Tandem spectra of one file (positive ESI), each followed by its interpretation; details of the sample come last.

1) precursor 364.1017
270.091   10 <C19H12NO+>
271.097   5
287.054   6 <C19H11OS+>
290.063   20 <C18H12NOS+>
304.095   8
307.067   12 <C18H13NO2S+•>
349.077   16 <C20H15NO3S+•>
364.100   100 <C21H18NO3S+ precursor>
Annotation?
Ion C21H18NO3S+, likely [M+H]+ of C21H17NO3S; structure open. This scan alone may not settle the call. Confidence 0.82. Retention 553 s.

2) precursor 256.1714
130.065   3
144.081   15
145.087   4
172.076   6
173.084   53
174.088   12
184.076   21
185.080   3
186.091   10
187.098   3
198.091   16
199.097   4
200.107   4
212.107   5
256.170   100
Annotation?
Tentative formulas, best first: C17H22NO+ (score 0.83, explains 73%). The first would be C17H21NO as [M+H]+. Assuming C17H22NO+: fragment formulas: 212.107 C14H14NO+, 200.107 C13H14NO+, 198.091 C13H12NO+, 186.091 C12H12NO+, 184.076 C12H10NO+, 172.076 C11H10NO+, 144.081 C10H10N+, 130.065 C9H8N+. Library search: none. Retention 555 s.

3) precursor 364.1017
262.068   4 <C17H12NS+>
270.092   15 <C19H12NO+>
271.095   5
287.053   5 <C19H11OS+>
290.063   18 <C18H12NOS+>
298.087   6 <C20H12NO2+>
304.098   10 <C19H14NO3+>
306.058   4 <C18H12NO2S+>
307.065   8 <C18H13NO2S+•>
320.071   6
349.076   16 <C20H15NO3S+•>
350.083   5 <C20H16NO3S+>
364.100   100 <C21H18NO3S+ precursor>
Annotation?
Tentative composition C21H18NO3S+. Confidence 0.63. Retention 556 s.

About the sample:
Source: Burkholderia
MS platform: impact
Sample: extract: ethyl acetate; strain: Burkholderia multivorans CF-1; medium: LB; time: 48 h
Dataset: Burkholderia trimethoprim LB
